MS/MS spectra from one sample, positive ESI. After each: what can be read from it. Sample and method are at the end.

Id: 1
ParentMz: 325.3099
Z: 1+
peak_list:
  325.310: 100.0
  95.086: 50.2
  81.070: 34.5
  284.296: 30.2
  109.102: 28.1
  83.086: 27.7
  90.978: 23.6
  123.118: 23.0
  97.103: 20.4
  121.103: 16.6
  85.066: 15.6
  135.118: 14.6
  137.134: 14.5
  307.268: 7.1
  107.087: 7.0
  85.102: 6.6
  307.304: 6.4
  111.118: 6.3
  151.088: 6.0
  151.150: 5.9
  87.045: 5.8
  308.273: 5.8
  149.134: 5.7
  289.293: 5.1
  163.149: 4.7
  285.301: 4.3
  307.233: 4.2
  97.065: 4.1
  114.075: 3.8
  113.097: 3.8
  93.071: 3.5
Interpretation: By mass alone: 113.097 C7H13O+, 111.118 C8H15+, 109.102 C8H13+, 107.087 C8H11+, 97.065 C6H9O+, 95.086 C7H11+, 93.071 C7H9+, 87.045 C4H7O2+, 83.086 C6H11+, 81.070 C6H9+. Elutes at 5.9 min.

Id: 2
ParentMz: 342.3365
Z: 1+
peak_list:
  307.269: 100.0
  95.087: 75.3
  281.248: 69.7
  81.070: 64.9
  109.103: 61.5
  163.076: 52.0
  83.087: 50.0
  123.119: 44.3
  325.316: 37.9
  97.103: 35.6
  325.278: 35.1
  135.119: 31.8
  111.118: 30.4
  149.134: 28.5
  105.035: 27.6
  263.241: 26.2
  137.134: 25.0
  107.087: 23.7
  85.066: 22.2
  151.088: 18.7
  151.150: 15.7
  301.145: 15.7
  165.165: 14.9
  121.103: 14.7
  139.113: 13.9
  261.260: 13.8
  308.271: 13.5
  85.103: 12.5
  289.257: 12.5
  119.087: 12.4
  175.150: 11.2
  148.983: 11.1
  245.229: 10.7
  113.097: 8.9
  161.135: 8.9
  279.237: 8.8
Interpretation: Likely formula C21H40O2 ([M+NH4]+, ion C21H44NO2+). Much of the strong signal is not assigned to this ion. Elutes at 5.7 min.

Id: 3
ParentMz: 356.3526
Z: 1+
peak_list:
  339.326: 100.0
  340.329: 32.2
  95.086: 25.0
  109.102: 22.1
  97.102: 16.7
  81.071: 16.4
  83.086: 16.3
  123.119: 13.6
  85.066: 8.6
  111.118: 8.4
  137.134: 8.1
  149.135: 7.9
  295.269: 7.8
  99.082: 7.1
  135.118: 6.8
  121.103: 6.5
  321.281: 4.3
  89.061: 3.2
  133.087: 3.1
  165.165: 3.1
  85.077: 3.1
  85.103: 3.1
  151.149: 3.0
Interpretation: Tentative composition C22H46NO2+. Another ion of the same compound would help confirm this. Elutes at 5.9 min.

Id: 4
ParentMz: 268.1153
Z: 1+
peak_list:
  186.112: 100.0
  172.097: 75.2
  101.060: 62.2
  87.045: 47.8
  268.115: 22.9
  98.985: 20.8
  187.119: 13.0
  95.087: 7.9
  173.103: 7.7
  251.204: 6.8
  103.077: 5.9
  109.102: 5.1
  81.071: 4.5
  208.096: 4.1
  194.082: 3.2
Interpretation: Likely formula C11H19NO5 ([M+Na]+, ion C11H19NNaO5+). Likely class: Carboxylic acids and derivatives. Another ion of the same compound would help confirm this. Elutes at 5.9 min.
Peak assignments: 268.115 = C11H19NNaO5+ (precursor); 208.096 = C9H15NNaO3+; 186.112 = C9H16NO3+; 172.097 = C8H14NO3+; 109.102 = C8H13+; 103.077 = C5H11O2+; 101.060 = C5H9O2+; 95.087 = C7H11+; 87.045 = C4H7O2+; 81.071 = C6H9+

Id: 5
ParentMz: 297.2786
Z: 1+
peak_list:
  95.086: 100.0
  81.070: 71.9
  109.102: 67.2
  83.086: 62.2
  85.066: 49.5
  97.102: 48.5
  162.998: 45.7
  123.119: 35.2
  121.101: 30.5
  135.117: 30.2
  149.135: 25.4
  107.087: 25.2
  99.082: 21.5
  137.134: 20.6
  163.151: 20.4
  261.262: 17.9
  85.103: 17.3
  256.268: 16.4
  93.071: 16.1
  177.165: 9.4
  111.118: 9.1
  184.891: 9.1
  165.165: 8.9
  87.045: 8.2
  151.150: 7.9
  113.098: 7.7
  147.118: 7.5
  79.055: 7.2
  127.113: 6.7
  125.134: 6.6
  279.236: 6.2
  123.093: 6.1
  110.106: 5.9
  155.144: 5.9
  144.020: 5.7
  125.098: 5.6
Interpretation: Tentative formulas, best first: C19H37O2+ 0.68. The first would be C19H36O2 as [M+H]+. Under C19H37O2+: main product ions: 165.165 C12H21+, 155.144 C10H19O+, 147.118 C11H15+, 135.117 C10H15+, 127.113 C8H15O+, 125.134 C9H17+, 125.098 C8H13O+, 121.101 C9H13+, 113.098 C7H13O+, 111.118 C8H15+, 109.102 C8H13+, 97.102 C7H13+, 95.086 C7H11+, 93.071 C7H9+, 87.045 C4H7O2+, 85.103 C6H13+, 85.066 C5H9O+, 83.086 C6H11+, 81.070 C6H9+, 79.055 C6H7+. Elutes at 5.7 min.

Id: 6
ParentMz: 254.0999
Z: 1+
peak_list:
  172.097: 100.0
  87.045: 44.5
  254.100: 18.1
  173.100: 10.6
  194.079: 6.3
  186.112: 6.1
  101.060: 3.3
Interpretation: [M+Na]+ of C10H17NO5; best candidate, uncertain: 2-[acetyl(2-acetyloxyethyl)amino]ethyl acetate, CC(=O)OCCN(CCOC(C)=O)C(C)=O. Likely class: Carboxylic acids and derivatives. Elutes at 5.8 min.
Peak assignments: 254.100 = C10H17NNaO5+ (precursor); 194.079 = C8H13NNaO3+; 186.112 = C9H16NO3+; 172.097 = C8H14NO3+; 87.045 = C4H7O2+
Possible structures for C10H17NO5 [M+Na]+ (probability): 0.65 2-[acetyl(2-acetyloxyethyl)amino]ethyl acetate, CC(=O)OCCN(CCOC(C)=O)C(C)=O; 0.35 none of these

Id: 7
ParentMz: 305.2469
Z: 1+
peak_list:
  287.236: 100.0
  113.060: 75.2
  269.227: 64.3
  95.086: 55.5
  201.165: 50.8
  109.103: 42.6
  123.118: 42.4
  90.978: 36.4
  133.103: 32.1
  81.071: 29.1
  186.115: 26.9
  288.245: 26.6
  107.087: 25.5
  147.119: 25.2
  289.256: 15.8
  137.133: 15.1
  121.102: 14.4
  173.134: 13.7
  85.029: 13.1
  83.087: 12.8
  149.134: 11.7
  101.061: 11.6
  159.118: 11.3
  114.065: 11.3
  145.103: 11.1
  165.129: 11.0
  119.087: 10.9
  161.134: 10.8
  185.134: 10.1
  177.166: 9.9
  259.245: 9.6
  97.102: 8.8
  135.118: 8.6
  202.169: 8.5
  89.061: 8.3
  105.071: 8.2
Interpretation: Losses from the precursor: 2 H2O to 269.227. By mass alone: 161.134 C12H17+, 159.118 C12H15+, 137.133 C10H17+, 135.118 C10H15+, 121.102 C9H13+, 119.087 C9H11+, 107.087 C8H11+, 101.061 C5H9O2+, 95.086 C7H11+, 89.061 C4H9O2+, 85.029 C4H5O2+. Elutes at 5.8 min.

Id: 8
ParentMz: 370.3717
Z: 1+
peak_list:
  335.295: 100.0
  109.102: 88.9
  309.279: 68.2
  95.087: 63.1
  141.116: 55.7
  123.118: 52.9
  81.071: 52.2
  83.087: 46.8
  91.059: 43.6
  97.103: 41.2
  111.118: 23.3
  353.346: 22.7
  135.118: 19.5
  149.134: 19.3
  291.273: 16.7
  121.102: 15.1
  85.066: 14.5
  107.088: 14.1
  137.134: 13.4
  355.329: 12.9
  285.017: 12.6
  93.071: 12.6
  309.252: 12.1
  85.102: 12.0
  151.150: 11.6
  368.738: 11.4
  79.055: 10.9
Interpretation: Losses from the precursor: NH3 to 353.346. By mass alone: 137.134 C10H17+, 135.118 C10H15+, 121.102 C9H13+, 109.102 C8H13+, 79.055 C6H7+. Elutes at 5.9 min.

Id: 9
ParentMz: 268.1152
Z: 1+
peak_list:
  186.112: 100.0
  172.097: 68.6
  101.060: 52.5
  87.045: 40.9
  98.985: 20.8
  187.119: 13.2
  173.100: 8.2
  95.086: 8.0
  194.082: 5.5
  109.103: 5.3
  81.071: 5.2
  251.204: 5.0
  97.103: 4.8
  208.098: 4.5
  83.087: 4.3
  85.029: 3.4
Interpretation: Likely formula C11H19NO5 ([M+Na]+, ion C11H19NNaO5+). Likely class: Carboxylic acids and derivatives. Another ion of the same compound would help confirm this. Elutes at 5.8 min.
Peak assignments: 208.098 = C11H14NO3+; 194.082 = C10H12NO3+; 186.112 = C9H16NO3+; 172.097 = C8H14NO3+; 101.060 = C5H9O2+; 95.086 = C7H11+; 87.045 = C4H7O2+

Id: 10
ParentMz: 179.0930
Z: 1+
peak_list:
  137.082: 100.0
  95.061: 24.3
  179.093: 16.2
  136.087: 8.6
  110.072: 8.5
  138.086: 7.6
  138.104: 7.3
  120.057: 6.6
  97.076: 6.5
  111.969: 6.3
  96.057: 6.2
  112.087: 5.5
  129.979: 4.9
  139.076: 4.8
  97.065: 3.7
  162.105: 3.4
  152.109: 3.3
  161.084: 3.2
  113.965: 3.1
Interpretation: Likely formula C8H10N4O ([M+H]+, ion C8H11N4O+). Elutes at 5.9 min.
Peak assignments: 179.093 = C8H11N4O+ (precursor); 137.082 = C6H9N4+; 136.087 = C7H10N3+; 112.087 = C5H10N3+; 110.072 = C5H8N3+; 97.076 = C5H9N2+; 95.061 = C5H7N2+

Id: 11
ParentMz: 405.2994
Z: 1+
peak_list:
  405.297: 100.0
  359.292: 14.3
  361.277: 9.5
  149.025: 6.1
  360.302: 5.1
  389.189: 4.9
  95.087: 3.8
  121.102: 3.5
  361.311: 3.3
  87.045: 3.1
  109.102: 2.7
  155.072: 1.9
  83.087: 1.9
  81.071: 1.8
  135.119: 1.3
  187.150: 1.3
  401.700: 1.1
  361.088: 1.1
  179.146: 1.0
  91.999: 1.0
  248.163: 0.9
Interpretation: Losses from the precursor: CO2 to 361.311. By mass alone: 121.102 C9H13+, 109.102 C8H13+, 87.045 C4H7O2+, 81.071 C6H9+. Elutes at 5.7 min.

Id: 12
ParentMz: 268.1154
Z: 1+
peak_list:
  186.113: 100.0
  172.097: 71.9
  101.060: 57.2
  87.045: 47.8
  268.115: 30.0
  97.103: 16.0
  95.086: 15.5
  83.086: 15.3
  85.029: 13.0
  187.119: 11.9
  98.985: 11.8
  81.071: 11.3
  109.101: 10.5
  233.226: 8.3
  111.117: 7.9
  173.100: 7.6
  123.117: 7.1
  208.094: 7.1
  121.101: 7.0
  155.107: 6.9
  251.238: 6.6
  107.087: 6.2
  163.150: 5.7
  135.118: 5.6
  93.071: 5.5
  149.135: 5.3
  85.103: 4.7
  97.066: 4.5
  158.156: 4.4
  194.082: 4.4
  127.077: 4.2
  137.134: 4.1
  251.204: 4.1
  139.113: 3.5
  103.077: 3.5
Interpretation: By mass alone: 111.117 C8H15+, 109.101 C8H13+, 101.060 C5H9O2+, 95.086 C7H11+, 87.045 C4H7O2+, 85.029 C4H5O2+, 83.086 C6H11+, 81.071 C6H9+. Elutes at 5.7 min.

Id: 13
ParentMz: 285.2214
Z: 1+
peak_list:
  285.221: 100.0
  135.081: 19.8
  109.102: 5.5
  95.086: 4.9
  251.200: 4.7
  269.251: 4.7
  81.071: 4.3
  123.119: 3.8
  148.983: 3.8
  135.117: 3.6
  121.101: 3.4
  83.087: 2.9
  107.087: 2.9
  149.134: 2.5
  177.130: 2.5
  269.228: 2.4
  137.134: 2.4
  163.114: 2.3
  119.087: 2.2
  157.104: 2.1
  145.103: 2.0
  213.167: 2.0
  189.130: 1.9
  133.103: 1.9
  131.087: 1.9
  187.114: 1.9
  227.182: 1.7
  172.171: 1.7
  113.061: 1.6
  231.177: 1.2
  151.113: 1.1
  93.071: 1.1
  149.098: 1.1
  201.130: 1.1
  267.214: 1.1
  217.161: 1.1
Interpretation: Composition C20H29O+; not identified further. This scan alone may not settle the call. Elutes at 5.8 min.

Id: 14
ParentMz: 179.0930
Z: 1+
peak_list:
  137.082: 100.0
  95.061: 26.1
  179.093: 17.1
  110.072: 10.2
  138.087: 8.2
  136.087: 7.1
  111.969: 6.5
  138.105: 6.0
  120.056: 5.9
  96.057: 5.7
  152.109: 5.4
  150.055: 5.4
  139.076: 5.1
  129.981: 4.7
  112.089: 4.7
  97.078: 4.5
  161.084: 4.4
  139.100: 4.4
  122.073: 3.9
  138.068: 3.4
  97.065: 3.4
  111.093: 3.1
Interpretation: Likely formula C8H10N4O ([M+H]+, ion C8H11N4O+). Elutes at 5.8 min.
Peak assignments: 179.093 = C8H11N4O+ (precursor); 137.082 = C6H9N4+; 136.087 = C7H10N3+; 120.056 = C6H6N3+; 110.072 = C5H8N3+; 95.061 = C5H7N2+

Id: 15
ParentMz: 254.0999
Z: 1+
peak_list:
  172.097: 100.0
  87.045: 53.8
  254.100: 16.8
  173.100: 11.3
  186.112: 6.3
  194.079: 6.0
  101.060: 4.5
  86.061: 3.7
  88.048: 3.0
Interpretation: [M+Na]+ of C10H17NO5; best candidate, uncertain: 2-[acetyl(2-acetyloxyethyl)amino]ethyl acetate, CC(=O)OCCN(CCOC(C)=O)C(C)=O. Likely class: Carboxylic acids and derivatives. Elutes at 5.9 min.
Peak assignments: 254.100 = C10H17NNaO5+ (precursor); 194.079 = C8H13NNaO3+; 186.112 = C9H16NO3+; 172.097 = C8H14NO3+; 101.060 = C5H9O2+; 87.045 = C4H7O2+
Possible structures for C10H17NO5 [M+Na]+ (probability): 0.65 2-[acetyl(2-acetyloxyethyl)amino]ethyl acetate, CC(=O)OCCN(CCOC(C)=O)C(C)=O; 0.35 none of these

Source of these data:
MS platform: Q-Exactive
Method: Q-Exactive LC-MS/MS
Run type: blank
Project: 3D-Maize I
